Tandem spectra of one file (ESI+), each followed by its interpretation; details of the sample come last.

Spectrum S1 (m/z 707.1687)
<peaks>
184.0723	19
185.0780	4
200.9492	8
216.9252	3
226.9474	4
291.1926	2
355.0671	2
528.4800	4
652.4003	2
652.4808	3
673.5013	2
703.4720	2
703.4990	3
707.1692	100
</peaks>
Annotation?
Likely siloxane background ion. A better scan would help confirm this. Observed at 8.6 min.

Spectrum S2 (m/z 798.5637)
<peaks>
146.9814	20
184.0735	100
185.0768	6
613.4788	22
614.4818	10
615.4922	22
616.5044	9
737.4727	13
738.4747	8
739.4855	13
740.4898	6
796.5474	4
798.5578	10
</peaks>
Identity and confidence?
Tentative composition C44H81NO9P+. A better scan would help confirm this. Observed at 8.6 min.

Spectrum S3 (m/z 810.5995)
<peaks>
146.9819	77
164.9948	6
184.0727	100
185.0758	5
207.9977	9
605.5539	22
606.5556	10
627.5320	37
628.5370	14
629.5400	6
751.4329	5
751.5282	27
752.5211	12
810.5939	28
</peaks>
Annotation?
Probably PC 38:4, C46H84NO8P, as [M+H]+. A better scan would help confirm this. Observed at 8.7 min.

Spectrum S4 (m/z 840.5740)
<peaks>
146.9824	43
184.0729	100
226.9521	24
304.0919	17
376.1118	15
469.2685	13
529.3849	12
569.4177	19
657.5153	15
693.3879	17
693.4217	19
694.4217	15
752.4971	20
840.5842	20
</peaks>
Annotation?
Tentatively CCCCCC=CCC(O)C(O)CCCCCCCC(=O)OC(COC(=O)CCCCCCCCc1oc(CCCCC)c(C)c1C)COP(=O)([O-])OCC[N+](C)(C)C or a related isomer (C46H84NO11P, [M+H-H2O]+). Class: Glycerophospholipids. Observed at 8.8 min.

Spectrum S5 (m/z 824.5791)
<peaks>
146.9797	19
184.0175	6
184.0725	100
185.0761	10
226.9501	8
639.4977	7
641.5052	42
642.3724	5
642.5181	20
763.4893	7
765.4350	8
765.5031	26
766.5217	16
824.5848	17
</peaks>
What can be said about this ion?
Probably PC 38:5;O, C46H82NO9P, as [M+H]+. Observed at 8.8 min.

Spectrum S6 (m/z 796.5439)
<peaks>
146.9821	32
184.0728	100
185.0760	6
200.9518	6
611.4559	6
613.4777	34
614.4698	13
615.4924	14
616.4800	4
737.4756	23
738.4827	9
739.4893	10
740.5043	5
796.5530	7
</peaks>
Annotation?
Tentative composition C42H80NNaO9P+. Observed at 8.8 min.

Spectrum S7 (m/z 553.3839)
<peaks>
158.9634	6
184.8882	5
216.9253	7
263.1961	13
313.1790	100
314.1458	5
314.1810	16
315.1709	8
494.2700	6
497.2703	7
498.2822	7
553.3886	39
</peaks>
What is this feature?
Tentative composition C30H58NaO5S+. Observed at 8.8 min.
Structure candidates for C30H58O5S [M+Na]+, most likely first: Didodecyl 3,3'-sulphinylbispropionate, CCCCCCCCCCCCOC(=O)CC[S+]([O-])CCC(=O)OCCCCCCCCCCCC, p=0.37 | not listed, p=0.63

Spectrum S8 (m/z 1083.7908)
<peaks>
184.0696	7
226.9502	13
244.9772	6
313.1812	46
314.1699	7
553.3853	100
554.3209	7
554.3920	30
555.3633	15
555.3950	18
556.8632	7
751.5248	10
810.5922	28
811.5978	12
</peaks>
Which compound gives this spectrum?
Tentative composition C60H116NaO10S2+. Another ion of the same compound would help confirm this. Much of the strong signal is not assigned to this ion. Observed at 8.9 min.

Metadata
Source given for the study: animalia
MS platform: maXis
Preparation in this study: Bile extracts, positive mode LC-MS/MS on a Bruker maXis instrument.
Method: positive mode LC-MS/MS, maXis
Material: bile
Title: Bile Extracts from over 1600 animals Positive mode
Tags: Bile Acids, Animals, Bile Salts
